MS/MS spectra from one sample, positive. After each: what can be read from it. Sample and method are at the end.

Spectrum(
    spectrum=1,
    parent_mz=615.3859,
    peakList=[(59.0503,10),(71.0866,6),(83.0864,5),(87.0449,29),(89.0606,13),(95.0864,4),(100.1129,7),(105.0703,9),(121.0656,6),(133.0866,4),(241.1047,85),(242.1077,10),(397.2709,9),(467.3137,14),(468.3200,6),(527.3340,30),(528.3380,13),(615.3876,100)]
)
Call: Ion formula probably C34H56NaO8+. Retention 15.3 min.
Peak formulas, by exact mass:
- 59.0503: C3H7O+
- 71.0866: C5H11+
- 83.0864: C6H11+
- 87.0449: C4H7O2+
- 95.0864: C7H11+
- 105.0703: C8H9+
- 241.1047: C10H18NaO5+
- 397.2709: C24H38NaO3+
- 467.3137: C28H44NaO4+
- 527.3340: C30H48NaO6+ (C4H8O2 lost)
- 615.3876: C34H56NaO8+ (precursor)

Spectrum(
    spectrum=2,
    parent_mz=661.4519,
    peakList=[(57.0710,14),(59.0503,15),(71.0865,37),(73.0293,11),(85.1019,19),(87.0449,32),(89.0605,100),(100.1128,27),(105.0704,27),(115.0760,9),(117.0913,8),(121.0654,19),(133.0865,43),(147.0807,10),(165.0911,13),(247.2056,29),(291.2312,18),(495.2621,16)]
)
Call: Tentatively CCCCCCCCCc1ccc(OCCOCCOCCOCCOCCOCCOCCOCCOCCOCCO)cc1 or a related isomer (C35H64O11, [M+H]+). Class: Phenol ethers. Retention 15.0 min.
Structure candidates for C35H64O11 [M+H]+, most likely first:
- 0.33 CCCCCCCCCc1ccc(OCCOCCOCCOCCOCCOCCOCCOCCOCCOCCO)cc1
- 0.08 CC(C)CC(C)CC(C)c1ccc(OCCOCCOCCOCCOCCOCCOCCOCCOCCOCCO)cc1
- 0.06 CC(C)C(C)CC(C)(C)c1ccc(OCCOCCOCCOCCOCCOCCOCCOCCOCCOCCO)cc1
- 0.04 CCCCCCC(C)(C)c1ccc(OCCOCCOCCOCCOCCOCCOCCOCCOCCOCCO)cc1
- 0.03 CCCCCCCCCc1ccccc1OCCOCCOCCOCCOCCOCCOCCOCCOCCOCCO
- 0.46 not listed
Peak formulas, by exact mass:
- 57.0710: C4H9+
- 59.0503: C3H7O+
- 71.0865: C5H11+
- 73.0293: C3H5O2+
- 85.1019: C6H13+
- 87.0449: C4H7O2+
- 89.0605: C4H9O2+
- 105.0704: C8H9+
- 115.0760: C6H11O2+
- 117.0913: C6H13O2+
- 133.0865: C6H13O3+
- 147.0807: C10H11O+
- 165.0911: C10H13O2+
- 247.2056: C17H27O+
- 291.2312: C19H31O2+

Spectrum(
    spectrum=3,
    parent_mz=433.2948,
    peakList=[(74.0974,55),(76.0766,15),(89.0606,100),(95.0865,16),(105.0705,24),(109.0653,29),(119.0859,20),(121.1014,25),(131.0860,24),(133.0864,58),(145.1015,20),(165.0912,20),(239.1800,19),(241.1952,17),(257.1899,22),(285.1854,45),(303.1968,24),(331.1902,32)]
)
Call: Ion formula probably C26H41O5+. Retention 15.1 min.
Structure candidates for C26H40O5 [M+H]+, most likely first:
- 0.14 C=CC1CCC2C3CC=C4CC(OC5OCC(O)C(O)C5O)CCC4(C)C3CCC12C
- 0.06 CCCCCCOCC12CC3C(CCC3(C)O)C3(C=O)CC1C=C(C(C)C)C32C(=O)O
- 0.05 CCCCCCOCC12CC3C(C)C(O)CC3C3(C=O)CC1C=C(C(C)C)C32C(=O)O
- 0.75 not listed
Peak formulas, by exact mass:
- 95.0865: C7H11+
- 105.0705: C8H9+
- 109.0653: C7H9O+
- 119.0859: C9H11+
- 121.1014: C9H13+
- 131.0860: C10H11+
- 145.1015: C11H13+
- 165.0912: C10H13O2+
- 239.1800: C18H23+
- 241.1952: C18H25+
- 257.1899: C18H25O+
- 285.1854: C19H25O2+
- 303.1968: C19H27O3+
- 331.1902: C20H27O4+

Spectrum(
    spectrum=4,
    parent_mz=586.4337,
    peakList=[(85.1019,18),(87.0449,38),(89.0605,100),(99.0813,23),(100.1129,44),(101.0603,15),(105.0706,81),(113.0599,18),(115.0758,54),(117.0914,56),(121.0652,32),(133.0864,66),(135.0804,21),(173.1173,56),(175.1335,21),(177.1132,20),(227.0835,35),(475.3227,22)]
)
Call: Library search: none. No confident formula. Small ions: 133.0864 C6H13O3+, 115.0758 C6H11O2+, 105.0706 C8H9+, 101.0603 C5H9O2+, 100.1129 C6H14N+, 99.0813 C6H11O+, 89.0605 C4H9O2+, 87.0449 C4H7O2+, 85.1019 C6H13+. Often a marker: 133.0864 (polyethylene glycol unit), 89.0605 (polyethylene glycol unit); isomers are possible. Retention 15.0 min.

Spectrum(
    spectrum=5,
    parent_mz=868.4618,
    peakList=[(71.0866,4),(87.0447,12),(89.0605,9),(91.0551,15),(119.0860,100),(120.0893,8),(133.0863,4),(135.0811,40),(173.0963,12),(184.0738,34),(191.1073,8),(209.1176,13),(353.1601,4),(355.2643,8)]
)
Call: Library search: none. No confident formula. Small ions: 119.0860 C9H11+, 91.0551 C7H7+, 89.0605 C4H9O2+, 87.0447 C4H7O2+. Retention 15.2 min.

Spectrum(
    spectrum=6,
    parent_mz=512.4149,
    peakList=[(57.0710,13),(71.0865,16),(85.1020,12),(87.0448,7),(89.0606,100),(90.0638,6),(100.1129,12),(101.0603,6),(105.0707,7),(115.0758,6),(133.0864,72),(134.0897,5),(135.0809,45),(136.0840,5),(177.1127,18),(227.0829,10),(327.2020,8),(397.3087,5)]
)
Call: Tentatively Dodecylheptaglycol, CCCCCCCCCCCCOCCOCCOCCOCCOCCOCCOCCO or a related isomer (C26H54O8, [M+NH4]+). Class: Organooxygen compounds. Retention 14.9 min.
Structure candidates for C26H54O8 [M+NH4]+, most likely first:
- 0.59 Dodecylheptaglycol, CCCCCCCCCCCCOCCOCCOCCOCCOCCOCCOCCO
- 0.41 not listed
Peak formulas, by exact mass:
- 57.0710: C4H9+
- 71.0865: C5H11+
- 85.1020: C6H13+
- 87.0448: C4H7O2+
- 89.0606: C4H9O2+
- 101.0603: C5H9O2+
- 105.0707: C8H9+
- 115.0758: C6H11O2+
- 133.0864: C6H13O3+
- 177.1127: C8H17O4+
- 327.2020: C14H31O8+

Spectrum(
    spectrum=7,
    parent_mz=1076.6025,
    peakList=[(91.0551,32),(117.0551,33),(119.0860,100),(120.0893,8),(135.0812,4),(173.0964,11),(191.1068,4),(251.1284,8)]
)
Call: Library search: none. No confident formula. Small ions: 119.0860 C9H11+, 117.0551 C5H9O3+, 91.0551 C7H7+. Often a marker: 91.0551 (benzyl or tropylium); isomers are possible. Retention 15.0 min.

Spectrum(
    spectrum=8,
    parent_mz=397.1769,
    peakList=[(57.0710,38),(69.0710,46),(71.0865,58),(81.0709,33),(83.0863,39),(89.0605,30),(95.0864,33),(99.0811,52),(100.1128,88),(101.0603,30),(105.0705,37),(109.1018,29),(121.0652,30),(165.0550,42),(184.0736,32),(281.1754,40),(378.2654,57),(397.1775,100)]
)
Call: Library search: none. No confident formula. Small ions: 109.1018 C8H13+, 105.0705 C8H9+, 101.0603 C5H9O2+, 100.1128 C6H14N+, 99.0811 C6H11O+, 95.0864 C7H11+, 89.0605 C4H9O2+, 83.0863 C6H11+, 81.0709 C6H9+, 71.0865 C5H11+, 69.0710 C5H9+. Often a marker: 89.0605 (polyethylene glycol unit); isomers are possible. Retention 15.1 min.

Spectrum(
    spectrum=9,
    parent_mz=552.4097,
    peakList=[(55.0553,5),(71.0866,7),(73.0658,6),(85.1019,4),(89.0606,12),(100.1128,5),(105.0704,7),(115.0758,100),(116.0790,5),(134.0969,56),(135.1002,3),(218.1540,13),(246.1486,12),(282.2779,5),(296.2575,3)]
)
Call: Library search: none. No confident formula. Small ions: 134.0969 C9H12N+, 115.0758 C6H11O2+, 105.0704 C8H9+, 100.1128 C6H14N+, 89.0606 C4H9O2+, 73.0658 C4H9O+, 71.0866 C5H11+. Retention 15.2 min.

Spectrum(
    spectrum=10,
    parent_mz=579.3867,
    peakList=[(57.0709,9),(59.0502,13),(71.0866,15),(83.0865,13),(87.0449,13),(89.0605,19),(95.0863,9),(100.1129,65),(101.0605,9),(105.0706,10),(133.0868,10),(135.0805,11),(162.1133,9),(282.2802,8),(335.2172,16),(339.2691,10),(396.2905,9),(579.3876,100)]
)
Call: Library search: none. No confident formula. Small ions: 162.1133 C7H16NO3+, 133.0868 C6H13O3+, 105.0706 C8H9+, 101.0605 C5H9O2+, 100.1129 C6H14N+, 95.0863 C7H11+, 89.0605 C4H9O2+, 87.0449 C4H7O2+, 83.0865 C6H11+, 71.0866 C5H11+, 59.0502 C3H7O+, 57.0709 C4H9+. Often a marker: 133.0868 (polyethylene glycol unit), 89.0605 (polyethylene glycol unit); isomers are possible. Retention 15.3 min.

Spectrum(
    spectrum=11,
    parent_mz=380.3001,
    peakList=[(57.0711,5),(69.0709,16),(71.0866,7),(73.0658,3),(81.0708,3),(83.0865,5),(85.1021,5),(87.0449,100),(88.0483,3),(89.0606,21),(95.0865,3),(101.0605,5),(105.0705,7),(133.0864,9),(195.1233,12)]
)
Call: Ion formula probably C19H42NO6+. Retention 15.2 min.
Peak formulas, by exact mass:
- 69.0709: C5H9+
- 71.0866: C5H11+
- 83.0865: C6H11+
- 85.1021: C6H13+
- 87.0449: C4H7O2+
- 89.0606: C4H9O2+
- 101.0605: C5H9O2+
- 105.0705: C8H9+
- 133.0864: C6H13O3+
- 195.1233: C8H19O5+

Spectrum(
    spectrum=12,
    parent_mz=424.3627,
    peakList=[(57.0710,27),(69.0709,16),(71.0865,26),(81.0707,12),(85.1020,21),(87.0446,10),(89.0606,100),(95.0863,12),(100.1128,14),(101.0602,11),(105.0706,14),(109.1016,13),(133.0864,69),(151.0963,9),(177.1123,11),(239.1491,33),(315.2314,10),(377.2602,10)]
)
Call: Tentatively Laureth-5, CCCCCCCCCCCCOCCOCCOCCOCCOCCO or a related isomer (C22H46O6, [M+NH4]+). Retention 15.3 min.
Structure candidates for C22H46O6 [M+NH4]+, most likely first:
- 0.65 Laureth-5, CCCCCCCCCCCCOCCOCCOCCOCCOCCO
- 0.07 CCCCCC(C)CCCCCOCCOCCOCCOCCOCCO
- 0.06 CCCCCCCCC(C)CCOCCOCCOCCOCCOCCO
- 0.03 CCCCCCC(C)CCCCOCCOCCOCCOCCOCCO
- 0.19 not listed
Peak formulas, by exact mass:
- 57.0710: C4H9+
- 69.0709: C5H9+
- 71.0865: C5H11+
- 81.0707: C6H9+
- 85.1020: C6H13+
- 87.0446: C4H7O2+
- 95.0863: C7H11+
- 101.0602: C5H9O2+
- 105.0706: C8H9+
- 109.1016: C8H13+
- 151.0963: C6H15O4+
- 239.1491: C10H23O6+

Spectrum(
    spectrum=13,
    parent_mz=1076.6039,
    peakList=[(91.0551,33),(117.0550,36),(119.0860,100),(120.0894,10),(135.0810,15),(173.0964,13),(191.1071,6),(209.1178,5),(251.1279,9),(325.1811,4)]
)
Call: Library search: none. No confident formula. Small ions: 119.0860 C9H11+, 117.0550 C5H9O3+, 91.0551 C7H7+. Often a marker: 91.0551 (benzyl or tropylium); isomers are possible. Retention 15.3 min.

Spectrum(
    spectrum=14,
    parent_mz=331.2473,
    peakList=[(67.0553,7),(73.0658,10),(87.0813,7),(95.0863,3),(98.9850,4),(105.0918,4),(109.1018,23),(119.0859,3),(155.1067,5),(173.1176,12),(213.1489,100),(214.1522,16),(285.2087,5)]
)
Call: Ion formula probably C18H35O5+. Retention 14.9 min.
Peak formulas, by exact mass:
- 67.0553: C5H7+
- 73.0658: C4H9O+
- 87.0813: C5H11O+
- 109.1018: C8H13+
- 155.1067: C9H15O2+
- 173.1176: C9H17O3+
- 213.1489: C12H21O3+

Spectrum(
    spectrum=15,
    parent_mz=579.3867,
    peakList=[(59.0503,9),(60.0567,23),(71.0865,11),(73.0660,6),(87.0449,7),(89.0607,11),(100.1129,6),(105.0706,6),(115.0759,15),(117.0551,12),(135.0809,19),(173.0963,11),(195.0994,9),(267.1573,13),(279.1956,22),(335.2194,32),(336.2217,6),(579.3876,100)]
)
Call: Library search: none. No confident formula. Small ions: 117.0551 C5H9O3+, 115.0759 C6H11O2+, 105.0706 C8H9+, 100.1129 C6H14N+, 89.0607 C4H9O2+, 87.0449 C4H7O2+, 71.0865 C5H11+. Often a marker: 89.0607 (polyethylene glycol unit); isomers are possible. Retention 14.9 min.

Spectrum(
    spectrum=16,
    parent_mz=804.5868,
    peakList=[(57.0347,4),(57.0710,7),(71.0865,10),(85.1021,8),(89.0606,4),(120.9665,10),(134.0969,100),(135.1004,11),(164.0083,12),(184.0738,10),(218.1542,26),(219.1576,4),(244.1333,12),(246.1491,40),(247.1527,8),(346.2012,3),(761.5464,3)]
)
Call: Likely the lipid PE O-40:4 (C45H84NO7P, [M+Na]+). This ion alone may not settle the call. Retention 15.2 min.
Peak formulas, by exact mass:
- 57.0710: C4H9+
- 71.0865: C5H11+
- 85.1021: C6H13+
- 134.0969: C9H12N+
- 164.0083: C2H8NNaO4P+
- 218.1542: C14H20NO+
- 244.1333: C15H18NO2+
- 246.1491: C15H20NO2+

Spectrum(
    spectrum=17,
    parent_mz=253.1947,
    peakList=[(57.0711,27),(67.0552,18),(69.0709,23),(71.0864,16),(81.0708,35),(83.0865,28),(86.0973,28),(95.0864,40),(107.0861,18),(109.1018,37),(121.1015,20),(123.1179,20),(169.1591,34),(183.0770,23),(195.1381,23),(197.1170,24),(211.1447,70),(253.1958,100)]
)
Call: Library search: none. No confident formula. Small ions: 123.1179 C9H15+, 121.1015 C9H13+, 109.1018 C8H13+, 107.0861 C8H11+, 95.0864 C7H11+, 83.0865 C6H11+, 81.0708 C6H9+, 71.0864 C5H11+, 69.0709 C5H9+, 67.0552 C5H7+. Retention 15.1 min.

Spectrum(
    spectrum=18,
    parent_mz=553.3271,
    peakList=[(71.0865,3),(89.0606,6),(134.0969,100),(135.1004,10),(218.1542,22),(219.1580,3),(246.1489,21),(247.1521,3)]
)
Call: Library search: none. No confident formula. Small ions: 134.0969 C9H12N+, 89.0606 C4H9O2+. Retention 15.0 min.

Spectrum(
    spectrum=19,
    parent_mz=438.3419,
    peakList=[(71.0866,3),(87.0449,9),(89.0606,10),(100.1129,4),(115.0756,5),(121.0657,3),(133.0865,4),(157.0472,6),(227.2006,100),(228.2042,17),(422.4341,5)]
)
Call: Ion C22H48NO7+, likely [M+NH4]+ of C22H44O7; structure open. Retention 15.2 min.
Structure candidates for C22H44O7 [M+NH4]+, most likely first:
- 0.51 CCCCCCCCCCCC(=O)OCCOCCOCCOCCOCCO
- 0.49 not listed
Peak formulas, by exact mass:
- 87.0449: C4H7O2+
- 89.0606: C4H9O2+
- 115.0756: C6H11O2+
- 133.0865: C6H13O3+
- 227.2006: C14H27O2+

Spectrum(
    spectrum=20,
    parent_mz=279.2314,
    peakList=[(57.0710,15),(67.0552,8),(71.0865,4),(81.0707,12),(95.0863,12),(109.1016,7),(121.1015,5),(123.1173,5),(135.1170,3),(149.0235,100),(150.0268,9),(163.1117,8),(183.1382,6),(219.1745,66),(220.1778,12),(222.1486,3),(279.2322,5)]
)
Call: The ion is C18H31O2+. Some main peaks are unassigned, so the spectrum may be mixed. Retention 15.1 min.

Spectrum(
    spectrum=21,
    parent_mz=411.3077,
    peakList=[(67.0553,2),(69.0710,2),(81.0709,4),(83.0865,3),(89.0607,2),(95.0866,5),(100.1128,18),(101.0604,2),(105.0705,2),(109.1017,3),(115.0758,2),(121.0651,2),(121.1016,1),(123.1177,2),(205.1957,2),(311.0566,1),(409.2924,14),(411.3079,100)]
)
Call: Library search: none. No confident formula. Small ions: 123.1177 C9H15+, 121.1016 C9H13+, 115.0758 C6H11O2+, 109.1017 C8H13+, 105.0705 C8H9+, 101.0604 C5H9O2+, 100.1128 C6H14N+, 95.0866 C7H11+, 89.0607 C4H9O2+, 83.0865 C6H11+, 81.0709 C6H9+, 69.0710 C5H9+, 67.0553 C5H7+. Retention 15.0 min.

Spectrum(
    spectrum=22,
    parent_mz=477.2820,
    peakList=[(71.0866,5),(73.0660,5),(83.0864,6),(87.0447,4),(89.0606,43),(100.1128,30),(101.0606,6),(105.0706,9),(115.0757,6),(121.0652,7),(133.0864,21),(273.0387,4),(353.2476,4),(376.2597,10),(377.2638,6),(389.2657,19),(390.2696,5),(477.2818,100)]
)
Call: Ion formula probably C25H42NaO7+. Retention 15.3 min.
Peak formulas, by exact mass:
- 71.0866: C5H11+
- 83.0864: C6H11+
- 87.0447: C4H7O2+
- 101.0606: C5H9O2+
- 105.0706: C8H9+
- 115.0757: C6H11O2+
- 389.2657: C22H38NaO4+ (C3H4O3 lost)
- 477.2818: C25H42NaO7+ (precursor)

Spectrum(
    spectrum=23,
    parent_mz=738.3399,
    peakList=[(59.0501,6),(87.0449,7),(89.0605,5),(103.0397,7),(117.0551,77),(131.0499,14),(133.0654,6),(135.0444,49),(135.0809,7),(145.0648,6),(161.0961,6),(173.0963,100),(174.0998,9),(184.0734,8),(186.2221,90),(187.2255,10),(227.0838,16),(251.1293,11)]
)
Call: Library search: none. No confident formula. Small ions: 117.0551 C5H9O3+, 103.0397 C4H7O3+, 89.0605 C4H9O2+, 87.0449 C4H7O2+, 59.0501 C3H7O+. Retention 15.1 min.

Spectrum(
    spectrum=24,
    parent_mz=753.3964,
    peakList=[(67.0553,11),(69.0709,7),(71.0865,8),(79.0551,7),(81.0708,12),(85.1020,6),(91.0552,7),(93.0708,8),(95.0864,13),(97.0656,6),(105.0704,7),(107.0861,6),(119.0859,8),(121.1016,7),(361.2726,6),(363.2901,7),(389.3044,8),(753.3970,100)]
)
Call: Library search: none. No confident formula. Small ions: 121.1016 C9H13+, 119.0859 C9H11+, 107.0861 C8H11+, 105.0704 C8H9+, 97.0656 C6H9O+, 95.0864 C7H11+, 93.0708 C7H9+, 91.0552 C7H7+, 85.1020 C6H13+, 81.0708 C6H9+, 79.0551 C6H7+, 71.0865 C5H11+, 69.0709 C5H9+, 67.0553 C5H7+. Often a marker: 91.0552 (benzyl or tropylium); isomers are possible. Retention 14.9 min.

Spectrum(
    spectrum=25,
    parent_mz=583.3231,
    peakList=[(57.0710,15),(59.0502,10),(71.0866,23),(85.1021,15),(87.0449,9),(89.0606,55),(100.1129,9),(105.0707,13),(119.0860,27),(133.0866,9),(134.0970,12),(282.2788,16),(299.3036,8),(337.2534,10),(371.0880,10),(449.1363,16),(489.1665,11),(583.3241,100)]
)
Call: Ion formula probably C32H48NaO8+. Retention 15.0 min.
Peak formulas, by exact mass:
- 57.0710: C4H9+
- 59.0502: C3H7O+
- 71.0866: C5H11+
- 85.1021: C6H13+
- 87.0449: C4H7O2+
- 105.0707: C8H9+
- 119.0860: C9H11+
- 337.2534: C24H33O+
- 583.3241: C32H48NaO8+ (precursor)

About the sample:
Organism: Fusarium fujikuroi
Instrument: Q Exactive
Sample: material: culture extract; treatment: conditioned medium of R. solanacearum GMI1000 (ralsolamycin producer); medium: low-nitrogen ICI medium (6 mM NH4NO3)
Data set: Fusarium
